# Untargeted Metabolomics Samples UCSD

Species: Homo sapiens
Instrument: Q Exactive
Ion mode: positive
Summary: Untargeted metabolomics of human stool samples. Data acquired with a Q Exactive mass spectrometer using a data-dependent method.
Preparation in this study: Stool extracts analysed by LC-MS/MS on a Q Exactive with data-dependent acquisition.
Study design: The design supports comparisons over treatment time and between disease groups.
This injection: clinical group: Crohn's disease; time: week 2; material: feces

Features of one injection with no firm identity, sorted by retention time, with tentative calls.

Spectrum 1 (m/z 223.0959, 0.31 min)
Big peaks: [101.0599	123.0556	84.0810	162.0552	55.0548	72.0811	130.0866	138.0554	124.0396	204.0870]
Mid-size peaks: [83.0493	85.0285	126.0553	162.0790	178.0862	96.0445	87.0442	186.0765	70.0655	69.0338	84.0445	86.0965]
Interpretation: Low-mass fragments fit 101.0599 C5H9O2+, 84.0810 C5H10N+, 55.0548 C4H7+. Commonly read as 84.0810 (lysine or pipecolate immonium), though other structures fit. No formula scored well. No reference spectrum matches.

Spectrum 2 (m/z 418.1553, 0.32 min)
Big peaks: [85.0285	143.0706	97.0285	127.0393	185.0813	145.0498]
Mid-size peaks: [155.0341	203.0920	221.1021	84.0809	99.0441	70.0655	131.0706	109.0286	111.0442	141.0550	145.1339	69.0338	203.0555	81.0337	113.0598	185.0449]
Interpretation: C14H28NO13+; most likely C14H24O13 as [M+NH4]+. No structure assigned. Estimated probability 0.77.

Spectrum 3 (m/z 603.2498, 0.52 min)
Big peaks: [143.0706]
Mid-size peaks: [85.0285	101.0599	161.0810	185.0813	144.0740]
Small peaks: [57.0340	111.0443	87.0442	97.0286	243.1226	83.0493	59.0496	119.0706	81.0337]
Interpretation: Peaks explained: 161.0810 C7H13O4+, 143.0706 C7H11O3+, 101.0599 C5H9O2+, 85.0285 C4H5O2+. Best ion formula, uncertain: C24H43O17+. Estimated probability 0.69.

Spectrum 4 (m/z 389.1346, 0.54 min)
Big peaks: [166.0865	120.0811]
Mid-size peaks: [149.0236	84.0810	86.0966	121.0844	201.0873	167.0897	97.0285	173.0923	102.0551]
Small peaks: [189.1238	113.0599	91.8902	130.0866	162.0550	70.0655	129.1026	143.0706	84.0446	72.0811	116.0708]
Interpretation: Low-mass fragments fit 120.0811 C8H10N+, 86.0966 C5H12N+, 84.0810 C5H10N+. Commonly read as 120.0811 (phenylalanine immonium), though other structures fit. Tentative formulas, best first: C19H21N2O7+ (score 0.75, explains 88%). Top candidate: [M+H]+ of C19H20N2O7. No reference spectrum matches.

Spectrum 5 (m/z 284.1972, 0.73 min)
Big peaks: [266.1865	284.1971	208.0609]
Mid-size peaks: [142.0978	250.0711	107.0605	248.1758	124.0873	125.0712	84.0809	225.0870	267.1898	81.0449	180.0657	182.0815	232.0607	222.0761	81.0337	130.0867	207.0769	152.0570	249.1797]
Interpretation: Mass differences fit H2O to 266.1865, 2 H2O to 248.1758. Fragments: 266.1865 C14H24N3O2+, 248.1758 C14H22N3O+, 142.0978 C6H12N3O+, 125.0712 C6H9N2O+, 124.0873 C6H10N3+, 107.0605 C6H7N2+. C14H26N3O3+; most likely C14H25N3O3 as [M+H]+. No structure assigned. Estimated probability 0.89.
Chance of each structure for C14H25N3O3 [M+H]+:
CCCCCC(O)CC(=O)NC(CO)Cc1cnc[nH]1 (in silico) 0.06
O=C(CCCCCCCO)NC(CO)Cc1cnc[nH]1 (in silico) 0.03
CCC(O)CCCCC(=O)NC(CO)Cc1cnc[nH]1 (in silico) 0.03
other 0.88

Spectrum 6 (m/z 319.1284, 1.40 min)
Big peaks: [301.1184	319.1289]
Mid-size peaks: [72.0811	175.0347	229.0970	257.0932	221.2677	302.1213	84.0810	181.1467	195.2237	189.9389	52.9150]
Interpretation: Mass differences fit H2O to 301.1184. Best ion formula, uncertain: C16H19N2O5+. Estimated probability 0.81.
Chance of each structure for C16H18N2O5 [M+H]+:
OCc1cc2c([nH]c3ccccc32)c(C(O)C(O)C(O)CO)n1 0.07
1-(1H-perimidin-2-yl)pentane-1,2,3,4,5-pentol, OCC(O)C(O)C(O)C(O)C1=Nc2cccc3cccc(c23)N1 0.05
other 0.88

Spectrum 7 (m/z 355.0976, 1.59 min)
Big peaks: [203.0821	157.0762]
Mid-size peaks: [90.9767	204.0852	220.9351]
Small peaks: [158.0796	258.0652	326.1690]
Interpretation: Low-mass fragments fit 157.0762 C10H9N2+. Tentative formulas, best first: C16H15N6O2S+ (score 0.13, explains 53%). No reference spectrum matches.

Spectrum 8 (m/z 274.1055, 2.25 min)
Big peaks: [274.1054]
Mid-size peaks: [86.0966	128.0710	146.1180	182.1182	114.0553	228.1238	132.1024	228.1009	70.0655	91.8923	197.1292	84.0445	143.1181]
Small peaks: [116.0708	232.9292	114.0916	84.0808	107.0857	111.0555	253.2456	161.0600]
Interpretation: Mass differences fit CH2O2 to 228.1009. C13H17NNaO4+; most likely C13H17NO4 as [M+Na]+. No structure assigned. Class: Carboxylic acids and derivatives. Another ion of the same compound would help confirm this. Estimated probability 0.90.

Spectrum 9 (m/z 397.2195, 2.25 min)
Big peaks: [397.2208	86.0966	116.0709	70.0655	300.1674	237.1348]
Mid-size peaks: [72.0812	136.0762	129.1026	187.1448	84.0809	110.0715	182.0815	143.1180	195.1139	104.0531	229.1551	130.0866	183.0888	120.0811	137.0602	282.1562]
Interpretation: Low-mass fragments fit 116.0709 C5H10NO2+, 86.0966 C5H12N+, 70.0655 C4H8N+. Commonly read as 86.0966 (leucine or isoleucine immonium), 70.0655 (proline immonium), though other structures fit. Tentative formulas, best first: C17H29N6O5+ (score 0.26, explains 93%). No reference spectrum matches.

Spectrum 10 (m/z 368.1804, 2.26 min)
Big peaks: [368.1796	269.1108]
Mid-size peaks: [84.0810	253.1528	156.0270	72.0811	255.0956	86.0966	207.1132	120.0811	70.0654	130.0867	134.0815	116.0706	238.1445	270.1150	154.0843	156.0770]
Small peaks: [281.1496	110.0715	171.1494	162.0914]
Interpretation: Low-mass fragments fit 86.0966 C5H12N+, 84.0810 C5H10N+, 72.0811 C4H10N+. Commonly read as 86.0966 (leucine or isoleucine immonium), 84.0810 (lysine or pipecolate immonium), though other structures fit. No formula scored well. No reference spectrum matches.

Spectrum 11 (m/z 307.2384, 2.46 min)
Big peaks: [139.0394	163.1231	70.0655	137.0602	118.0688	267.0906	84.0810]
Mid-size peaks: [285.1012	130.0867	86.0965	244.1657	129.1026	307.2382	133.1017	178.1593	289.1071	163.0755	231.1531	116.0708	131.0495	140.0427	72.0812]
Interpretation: Low-mass fragments fit 163.1231 C10H15N2+, 137.0602 C8H9O2+, 70.0655 C4H8N+. Commonly read as 70.0655 (proline immonium), though other structures fit. No formula scored well. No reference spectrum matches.

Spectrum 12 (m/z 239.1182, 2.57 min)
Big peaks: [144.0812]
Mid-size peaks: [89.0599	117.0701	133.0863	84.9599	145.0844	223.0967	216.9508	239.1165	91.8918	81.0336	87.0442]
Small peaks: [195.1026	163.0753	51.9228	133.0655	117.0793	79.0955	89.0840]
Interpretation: Low-mass fragments fit 144.0812 C10H10N+, 117.0701 C9H9+, 81.0336 C5H5O+. No formula scored well. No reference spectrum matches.

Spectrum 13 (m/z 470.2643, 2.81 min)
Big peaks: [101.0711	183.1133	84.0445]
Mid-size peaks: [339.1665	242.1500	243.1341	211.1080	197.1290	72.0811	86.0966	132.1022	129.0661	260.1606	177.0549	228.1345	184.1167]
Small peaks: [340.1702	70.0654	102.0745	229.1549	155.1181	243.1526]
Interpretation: Best ion formula, uncertain: C26H36N3O5+. A better scan would help confirm this. Estimated probability 0.71.

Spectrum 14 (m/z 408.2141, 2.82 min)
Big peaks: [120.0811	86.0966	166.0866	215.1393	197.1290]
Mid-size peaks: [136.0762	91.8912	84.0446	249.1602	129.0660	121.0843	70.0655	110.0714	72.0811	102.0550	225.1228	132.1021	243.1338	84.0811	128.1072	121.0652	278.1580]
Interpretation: [M+H]+ of C20H29N3O6; a weak lead is Glu-Ile-Phe, CCC(C)C(NC(=O)C(N)CCC(=O)O)C(=O)NC(Cc1ccccc1)C(=O)O or something close to it. Class: Polypeptides. Estimated probability 0.53.
Chance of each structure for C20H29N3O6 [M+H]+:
Glu-Leu-Phe, CC(C)CC(NC(=O)C(N)CCC(=O)O)C(=O)NC(Cc1ccccc1)C(=O)O 0.30
Glu-Ile-Phe, CCC(C)C(NC(=O)C(N)CCC(=O)O)C(=O)NC(Cc1ccccc1)C(=O)O 0.28
other 0.42

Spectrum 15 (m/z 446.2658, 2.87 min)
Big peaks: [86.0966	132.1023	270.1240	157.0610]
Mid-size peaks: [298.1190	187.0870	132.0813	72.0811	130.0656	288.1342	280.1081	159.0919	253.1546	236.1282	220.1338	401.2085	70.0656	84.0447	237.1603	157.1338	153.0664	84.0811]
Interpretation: Mass differences fit C2H7N to 401.2085. Low-mass fragments fit 157.0610 C6H9N2O3+, 132.1023 C6H14NO2+, 86.0966 C5H12N+. Commonly read as 86.0966 (leucine or isoleucine immonium), though other structures fit. Tentative formulas, best first: C24H36N3O5+ (score 0.30, explains 90%). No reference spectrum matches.

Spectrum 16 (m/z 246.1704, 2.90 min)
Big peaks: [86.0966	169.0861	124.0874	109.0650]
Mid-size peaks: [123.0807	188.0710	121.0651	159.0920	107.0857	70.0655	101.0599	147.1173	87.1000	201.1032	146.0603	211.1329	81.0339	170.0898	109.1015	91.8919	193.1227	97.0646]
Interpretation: Mass differences fit H2O + NH3 to 211.1329. Main product ions: 169.0861 C9H13O3+, 109.0650 C7H9O+, 86.0966 C5H12N+. Best ion formula, uncertain: C12H24NO4+. Class: Carboxylic acids and derivatives. Estimated probability 0.80.

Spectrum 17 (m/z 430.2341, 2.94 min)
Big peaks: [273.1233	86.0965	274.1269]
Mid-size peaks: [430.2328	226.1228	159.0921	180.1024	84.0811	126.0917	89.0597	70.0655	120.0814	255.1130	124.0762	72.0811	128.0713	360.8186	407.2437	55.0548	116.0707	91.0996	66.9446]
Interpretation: Low-mass fragments fit 159.0921 C10H11N2+, 86.0965 C5H12N+, 84.0811 C5H10N+. Commonly read as 159.0921 (tryptophan immonium), 86.0965 (leucine or isoleucine immonium), though other structures fit. No formula scored well. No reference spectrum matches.

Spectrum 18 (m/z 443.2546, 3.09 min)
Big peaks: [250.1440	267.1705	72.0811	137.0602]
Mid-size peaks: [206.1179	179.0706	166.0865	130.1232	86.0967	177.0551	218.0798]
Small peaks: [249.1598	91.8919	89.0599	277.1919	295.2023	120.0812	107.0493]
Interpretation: C25H35N2O5+; most likely C25H34N2O5 as [M+H]+. No structure assigned. Estimated probability 0.80.

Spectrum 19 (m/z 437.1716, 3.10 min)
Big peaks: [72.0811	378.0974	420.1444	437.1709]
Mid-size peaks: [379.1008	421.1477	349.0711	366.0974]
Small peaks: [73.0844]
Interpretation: Mass differences fit NH3 to 420.1444, C3H9N to 378.0974. Best ion formula, uncertain: C24H25N2O6+. Estimated probability 0.82.

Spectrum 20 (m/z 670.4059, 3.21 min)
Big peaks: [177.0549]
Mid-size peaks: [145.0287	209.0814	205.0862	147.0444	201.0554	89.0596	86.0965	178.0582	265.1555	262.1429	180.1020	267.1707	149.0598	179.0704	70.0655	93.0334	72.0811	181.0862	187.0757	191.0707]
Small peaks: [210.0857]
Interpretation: Low-mass fragments fit 89.0596 C4H9O2+, 86.0965 C5H12N+, 70.0655 C4H8N+. Tentative formulas, best first: C37H56N3O8+ (score 0.09, explains 91%). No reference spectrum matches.

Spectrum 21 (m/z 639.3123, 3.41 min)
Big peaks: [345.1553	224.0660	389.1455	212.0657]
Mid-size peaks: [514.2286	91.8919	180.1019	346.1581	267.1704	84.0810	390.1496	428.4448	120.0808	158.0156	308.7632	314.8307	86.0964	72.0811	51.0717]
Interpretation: Low-mass fragments fit 120.0808 C8H10N+, 86.0964 C5H12N+, 84.0810 C5H10N+. No formula scored well. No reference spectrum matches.

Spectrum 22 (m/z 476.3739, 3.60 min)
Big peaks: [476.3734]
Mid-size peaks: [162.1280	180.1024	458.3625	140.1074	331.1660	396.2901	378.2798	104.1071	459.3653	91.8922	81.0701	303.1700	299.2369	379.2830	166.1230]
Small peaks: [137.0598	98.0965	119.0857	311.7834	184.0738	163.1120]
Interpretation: Best ion formula, uncertain: C29H50NO4+. A better scan would help confirm this. Estimated probability 0.85.
